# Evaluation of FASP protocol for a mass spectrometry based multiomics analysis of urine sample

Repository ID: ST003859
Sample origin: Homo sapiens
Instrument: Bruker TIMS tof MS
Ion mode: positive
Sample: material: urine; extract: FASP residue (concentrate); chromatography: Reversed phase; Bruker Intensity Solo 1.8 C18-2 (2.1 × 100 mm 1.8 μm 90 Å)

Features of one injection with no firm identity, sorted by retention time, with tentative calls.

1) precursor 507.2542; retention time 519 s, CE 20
55.055 27 C4H7+
107.085 20 C8H11+
121.101 20 C9H13+
133.099 32 C10H13+
145.099 43
147.115 24 C11H15+
149.094 23
155.084 26 C12H11+
157.099 22 C12H13+
159.117 28 C12H15+
161.096 23 C11H13O+
163.111 21 C11H15O+
169.099 30 C13H13+
185.095 19 C13H13O+
227.178 18 C17H23+
239.176 23
253.191 36
254.195 30
265.190 22
267.206 20
269.187 26
271.203 21 C19H27O+
283.204 51 C20H27O+
285.219 25 C20H29O+
295.203 85 C21H27O+
313.214 100 C21H29O2+
314.216 25
331.224 77 C21H31O3+
429.224 36 C25H33O6+ loss of C2H6O3
447.234 24 C25H35O7+ loss of C2H4O2
453.226 20
459.236 27 C26H35O7+ loss of CH4O2
471.233 42 C27H35O7+ loss of 2 H2O
489.246 61 C27H37O8+ loss of H2O
490.247 19
507.254 27 precursor
-> Tentative composition C27H39O9+. Another ion of the same compound would help confirm this. Estimated probability 0.58.

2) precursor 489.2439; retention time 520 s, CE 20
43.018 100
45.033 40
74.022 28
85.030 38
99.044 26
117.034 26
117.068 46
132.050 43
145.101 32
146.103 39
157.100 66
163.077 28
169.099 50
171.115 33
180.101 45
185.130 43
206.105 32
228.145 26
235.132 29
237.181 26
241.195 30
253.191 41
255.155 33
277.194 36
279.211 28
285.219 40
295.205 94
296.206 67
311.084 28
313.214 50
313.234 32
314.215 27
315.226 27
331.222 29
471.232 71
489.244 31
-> Tentative composition C27H37O8+.

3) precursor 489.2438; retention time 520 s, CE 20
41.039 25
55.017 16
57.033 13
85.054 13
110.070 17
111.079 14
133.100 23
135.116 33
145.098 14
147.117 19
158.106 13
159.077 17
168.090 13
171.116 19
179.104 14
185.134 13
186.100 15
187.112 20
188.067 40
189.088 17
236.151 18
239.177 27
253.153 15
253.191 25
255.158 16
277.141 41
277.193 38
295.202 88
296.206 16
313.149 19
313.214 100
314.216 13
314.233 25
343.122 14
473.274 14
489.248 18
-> Tentative composition C27H37O8+. May be an in-source fragment.

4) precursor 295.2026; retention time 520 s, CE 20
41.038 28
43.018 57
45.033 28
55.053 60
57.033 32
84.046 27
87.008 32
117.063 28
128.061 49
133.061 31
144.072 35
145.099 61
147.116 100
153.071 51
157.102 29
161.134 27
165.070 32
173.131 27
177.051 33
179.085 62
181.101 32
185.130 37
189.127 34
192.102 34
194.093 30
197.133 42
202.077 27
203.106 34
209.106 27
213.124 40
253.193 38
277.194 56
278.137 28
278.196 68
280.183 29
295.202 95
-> Mass differences fit H2O to 277.194, C2H2O to 253.193. Low-mass fragments fit 147.116 C11H15+, 87.008 C3H3O3+, 57.033 C3H5O+, 55.053 C4H7+, 45.033 C2H5O+, 43.018 C2H3O+, 41.038 C3H5+. No formula scored well. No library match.

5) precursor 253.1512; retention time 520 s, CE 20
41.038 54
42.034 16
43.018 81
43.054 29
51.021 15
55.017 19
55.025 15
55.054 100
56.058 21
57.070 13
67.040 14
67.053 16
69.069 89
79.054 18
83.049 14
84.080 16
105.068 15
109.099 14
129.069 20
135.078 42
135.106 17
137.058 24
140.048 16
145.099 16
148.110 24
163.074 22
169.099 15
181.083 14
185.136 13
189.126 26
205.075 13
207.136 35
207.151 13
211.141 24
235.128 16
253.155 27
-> Mass differences fit C2H2O to 211.141. Low-mass fragments fit 84.080 C5H10N+, 69.069 C5H9+, 57.070 C4H9+, 55.054 C4H7+, 43.054 C3H7+, 43.018 C2H3O+, 42.034 C2H4N+, 41.038 C3H5+. Commonly read as 84.080 (lysine or pipecolate immonium), though other structures fit. No formula scored well. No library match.

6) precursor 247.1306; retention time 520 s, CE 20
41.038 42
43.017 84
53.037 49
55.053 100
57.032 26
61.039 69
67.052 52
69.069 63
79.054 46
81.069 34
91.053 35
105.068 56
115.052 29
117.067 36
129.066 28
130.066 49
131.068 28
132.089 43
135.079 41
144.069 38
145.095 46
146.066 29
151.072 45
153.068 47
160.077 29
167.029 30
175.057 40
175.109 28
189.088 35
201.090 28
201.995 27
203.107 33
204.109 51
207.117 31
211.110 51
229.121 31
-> The ion is C15H19O3+. Some main peaks are unassigned, so the spectrum may be mixed.

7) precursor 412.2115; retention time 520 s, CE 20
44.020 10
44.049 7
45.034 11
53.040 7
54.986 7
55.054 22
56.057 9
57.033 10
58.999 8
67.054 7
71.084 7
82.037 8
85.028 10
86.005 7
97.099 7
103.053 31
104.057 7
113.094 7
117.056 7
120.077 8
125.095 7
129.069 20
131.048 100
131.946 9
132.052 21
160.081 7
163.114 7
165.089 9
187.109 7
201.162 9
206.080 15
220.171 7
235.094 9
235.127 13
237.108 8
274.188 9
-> Low-mass fragments fit 129.069 C10H9+, 125.095 C8H13O+, 103.053 C8H7+, 85.028 C4H5O2+, 67.054 C5H7+, 57.033 C3H5O+, 55.054 C4H7+. No formula scored well. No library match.

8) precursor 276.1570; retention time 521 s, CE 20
43.017 27 C2H3O+
43.055 33 C3H7+
51.023 33 C4H3+
53.039 37
61.011 24
71.049 30 C4H7O+
79.053 46 C6H7+
85.048 24
93.057 24 C6H7N+•
103.052 36
105.030 26
107.048 42 C7H7O+
123.043 22 C7H7O2+
125.022 25 C6H5O3+
127.050 39
131.048 40 C9H7O+
133.064 25 C9H9O+
138.090 46 C8H12NO+
147.080 25 C10H11O+
149.059 22 C9H9O2+
151.098 34 C9H13NO+•
156.088 41
165.090 27 C10H13O2+
178.049 24 C9H8NO3+ loss of C7H14
179.069 25 C10H11O3+ loss of C6H11N
185.132 22 C14H17+ loss of C2H5NO3
190.092 24
197.128 40
202.084 35 C12H12NO2+ loss of C4H10O
213.145 24
221.133 33
230.117 35 C14H16NO2+ loss of C2H6O
239.107 22
259.129 26
265.084 29
276.158 100 precursor
-> Tentative composition C16H22NO3+. Estimated probability 0.85.
Chance of each structure for C16H21NO3 [M+H]+: rolipram, COc1ccc(C2CNC(=O)C2)cc1OC1CCCC1 (7%); CC(=O)c1cccc2cc(C(O)CNC(C)(C)C)oc12 (3%); none of these (90%)

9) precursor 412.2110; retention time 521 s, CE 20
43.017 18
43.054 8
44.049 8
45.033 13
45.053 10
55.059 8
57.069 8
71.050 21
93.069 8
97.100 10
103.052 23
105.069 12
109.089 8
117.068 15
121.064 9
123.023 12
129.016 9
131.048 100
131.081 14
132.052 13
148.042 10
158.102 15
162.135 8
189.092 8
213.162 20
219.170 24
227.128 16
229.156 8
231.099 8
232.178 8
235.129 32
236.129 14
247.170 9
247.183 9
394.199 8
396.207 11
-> Low-mass fragments fit 121.064 C8H9O+, 105.069 C8H9+, 93.069 C7H9+, 45.033 C2H5O+, 44.049 C2H6N+, 43.054 C3H7+, 43.017 C2H3O+. No formula scored well. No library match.

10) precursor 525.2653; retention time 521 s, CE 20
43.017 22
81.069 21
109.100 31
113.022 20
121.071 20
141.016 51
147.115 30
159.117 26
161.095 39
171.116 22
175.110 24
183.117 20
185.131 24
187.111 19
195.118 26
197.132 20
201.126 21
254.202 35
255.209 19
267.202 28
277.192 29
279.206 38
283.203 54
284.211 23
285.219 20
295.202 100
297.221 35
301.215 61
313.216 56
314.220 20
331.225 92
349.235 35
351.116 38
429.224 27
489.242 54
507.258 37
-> Tentative composition C27H41O10+.

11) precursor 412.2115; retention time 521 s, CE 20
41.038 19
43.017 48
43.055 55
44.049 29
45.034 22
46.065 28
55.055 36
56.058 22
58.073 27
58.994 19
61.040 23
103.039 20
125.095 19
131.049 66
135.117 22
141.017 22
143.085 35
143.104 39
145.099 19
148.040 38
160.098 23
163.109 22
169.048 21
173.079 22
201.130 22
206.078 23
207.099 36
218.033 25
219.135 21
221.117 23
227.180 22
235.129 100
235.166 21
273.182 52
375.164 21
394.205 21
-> Low-mass fragments fit 169.048 C8H9O4+, 141.017 C6H5O4+, 125.095 C8H13O+, 103.039 C4H7O3+, 46.065 C2H8N+, 45.034 C2H5O+, 44.049 C2H6N+, 43.017 C2H3O+, 41.038 C3H5+. No formula scored well. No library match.

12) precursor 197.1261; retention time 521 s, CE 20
41.038 75 C3H5+
42.033 32 C2H4N+
42.041 28
51.993 36
54.041 50
57.070 38 C4H9+
67.054 36 C5H7+
67.934 24
69.034 26 C4H5O+
84.079 83 C5H10N+
115.055 32
129.045 9
132.080 38 C9H10N+ loss of CH7NO2
134.094 100
151.075 22 C9H11O2+ loss of CH6N2
165.066 33
-> The ion is C10H17N2O2+. May be an in-source fragment. Estimated probability 0.93.

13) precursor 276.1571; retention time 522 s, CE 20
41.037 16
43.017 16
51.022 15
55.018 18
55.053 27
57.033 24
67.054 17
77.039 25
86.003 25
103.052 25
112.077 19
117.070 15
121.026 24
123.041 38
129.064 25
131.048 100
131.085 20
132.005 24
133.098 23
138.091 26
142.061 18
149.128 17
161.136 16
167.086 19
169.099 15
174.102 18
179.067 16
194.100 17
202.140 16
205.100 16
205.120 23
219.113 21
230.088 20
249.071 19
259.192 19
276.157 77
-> Tentative composition C16H22NO3+.

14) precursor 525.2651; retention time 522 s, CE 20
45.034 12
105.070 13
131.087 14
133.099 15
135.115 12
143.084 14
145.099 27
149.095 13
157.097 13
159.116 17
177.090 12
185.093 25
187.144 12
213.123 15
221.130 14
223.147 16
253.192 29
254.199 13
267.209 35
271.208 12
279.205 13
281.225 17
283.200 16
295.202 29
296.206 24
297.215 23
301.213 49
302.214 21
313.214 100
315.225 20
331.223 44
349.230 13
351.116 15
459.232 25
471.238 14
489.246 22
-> Tentative composition C27H41O10+. Some main peaks are unassigned, so the spectrum may be mixed.

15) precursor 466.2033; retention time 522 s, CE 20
69.069 7 C5H9+
137.058 26 C8H9O2+
138.066 5
138.091 6 C8H12NO+
290.173 100 C17H24NO3+
291.174 17
293.170 11
-> Tentative composition C23H32NO9+. Estimated probability 0.84.
